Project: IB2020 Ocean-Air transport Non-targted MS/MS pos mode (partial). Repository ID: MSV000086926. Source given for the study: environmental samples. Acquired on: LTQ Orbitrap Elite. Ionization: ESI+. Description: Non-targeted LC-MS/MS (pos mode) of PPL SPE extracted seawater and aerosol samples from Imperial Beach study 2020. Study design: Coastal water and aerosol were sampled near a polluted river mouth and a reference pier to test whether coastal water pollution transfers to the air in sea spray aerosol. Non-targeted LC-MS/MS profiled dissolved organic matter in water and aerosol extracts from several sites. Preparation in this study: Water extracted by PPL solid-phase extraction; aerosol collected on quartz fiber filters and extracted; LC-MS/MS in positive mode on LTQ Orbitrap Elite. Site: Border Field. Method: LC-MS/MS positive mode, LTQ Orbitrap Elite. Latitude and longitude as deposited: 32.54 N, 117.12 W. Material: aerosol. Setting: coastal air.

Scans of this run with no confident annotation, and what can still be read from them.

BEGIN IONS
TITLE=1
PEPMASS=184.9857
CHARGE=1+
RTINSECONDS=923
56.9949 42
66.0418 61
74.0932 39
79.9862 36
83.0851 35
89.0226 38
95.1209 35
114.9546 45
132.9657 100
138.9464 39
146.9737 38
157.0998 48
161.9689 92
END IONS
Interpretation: Reads as inorganic or metal-containing ion. This scan alone may not settle the call. (p = 0.76)

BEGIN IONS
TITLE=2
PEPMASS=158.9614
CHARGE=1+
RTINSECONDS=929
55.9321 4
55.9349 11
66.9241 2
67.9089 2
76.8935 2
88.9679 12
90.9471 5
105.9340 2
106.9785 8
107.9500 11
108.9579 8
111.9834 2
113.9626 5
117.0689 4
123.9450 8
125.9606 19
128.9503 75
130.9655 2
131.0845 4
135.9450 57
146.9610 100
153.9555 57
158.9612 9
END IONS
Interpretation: Reads as inorganic or metal-containing ion. (p = 0.80)

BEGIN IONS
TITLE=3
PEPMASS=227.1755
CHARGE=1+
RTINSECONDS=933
100.1116 60 C6H14N+
117.1384 2
209.1642 44 C12H21N2O+ (loss of H2O)
227.1747 100 precursor
END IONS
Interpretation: Likely formula C12H22N2O2 ([M+H]+, ion C12H23N2O2+). (p = 0.84).
Chance of each structure for C12H22N2O2 [M+H]+: 1,8-diazacyclotetradecane-2,7-dione, O=C1CCCCC(=O)NCCCCCCN1 0.43; not listed 0.57

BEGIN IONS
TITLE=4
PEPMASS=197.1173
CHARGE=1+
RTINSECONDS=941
56.9997 6
57.0059 5
59.9316 5
97.8853 6
135.1158 20 C10H15+ (loss of CH2O3)
151.0750 12 C9H11O2+ (loss of C2H6O)
161.0956 11 C11H13O+ (loss of 2 H2O)
167.0331 7
169.0645 5
179.0699 6
179.0919 16
179.1059 53 C11H15O2+ (loss of H2O)
197.1162 100 precursor
END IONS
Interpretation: Likely Loliolide, CC1(C)CC(O)CC2(C)OC(=O)C=C12 (C11H16O3, [M+H]+). Likely class: Benzofurans. This scan alone may not settle the call. (p = 0.81).
Chance of each structure for C11H16O3 [M+H]+: Loliolide, CC1(C)CC(O)CC2(C)OC(=O)C=C12 0.81; not listed 0.19

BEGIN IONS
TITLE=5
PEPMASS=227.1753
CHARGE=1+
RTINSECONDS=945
83.0857 1
100.1116 62 C6H14N+
117.1385 2
209.1643 38 C12H21N2O+ (loss of H2O)
227.1749 100 precursor
END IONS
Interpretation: Likely formula C12H22N2O2 ([M+H]+, ion C12H23N2O2+). (p = 0.84).
Chance of each structure for C12H22N2O2 [M+H]+: 1,8-diazacyclotetradecane-2,7-dione, O=C1CCCCC(=O)NCCCCCCN1 0.44; not listed 0.56

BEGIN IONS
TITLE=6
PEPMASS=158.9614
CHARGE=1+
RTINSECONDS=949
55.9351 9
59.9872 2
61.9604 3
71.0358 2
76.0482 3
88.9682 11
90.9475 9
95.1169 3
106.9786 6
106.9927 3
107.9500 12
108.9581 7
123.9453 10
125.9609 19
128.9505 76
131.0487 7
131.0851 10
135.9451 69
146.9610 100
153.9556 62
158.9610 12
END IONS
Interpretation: Reads as inorganic or metal-containing ion. (p = 0.80)

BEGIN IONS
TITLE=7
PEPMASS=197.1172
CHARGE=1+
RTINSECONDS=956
58.9398 5
80.9173 6
123.0807 10 C8H11O+ (loss of C3H6O2)
127.0745 10 C7H11O2+ (loss of C4H6O)
133.1009 7 C10H13+ (loss of CH2O2 + H2O)
135.1162 17 C10H15+ (loss of CH2O3)
151.1116 7 C10H15O+ (loss of CH2O2)
155.0923 10
179.0697 10
179.1060 51 C11H15O2+ (loss of H2O)
197.1166 100 precursor
END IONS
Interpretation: Tentatively Loliolide, CC1(C)CC(O)CC2(C)OC(=O)C=C12 (C11H16O3, [M+H]+). (p = 0.61).
Chance of each structure for C11H16O3 [M+H]+: Loliolide, CC1(C)CC(O)CC2(C)OC(=O)C=C12 0.61; CC1(C)CC(O)CC2(C)OC1=CC2=O 0.05; CC12CCC(C=O)C1(O)CCCC2=O 0.04; not listed 0.30
